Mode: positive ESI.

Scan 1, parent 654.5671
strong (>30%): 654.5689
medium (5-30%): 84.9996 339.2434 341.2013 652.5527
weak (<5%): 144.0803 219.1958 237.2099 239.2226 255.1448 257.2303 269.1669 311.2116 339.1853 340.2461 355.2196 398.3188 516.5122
By mass alone: 144.0803 C10H10N+. tR 7.7 min.

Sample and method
Instrument: maXis
Study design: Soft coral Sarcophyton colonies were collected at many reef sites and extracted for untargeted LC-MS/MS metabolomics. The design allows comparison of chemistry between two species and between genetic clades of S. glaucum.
Sample metadata: method: C18 reverse phase, ESI positive, maXis; run type: blank
Title: Sarcophyton coral samples from Palau
Keywords: coral
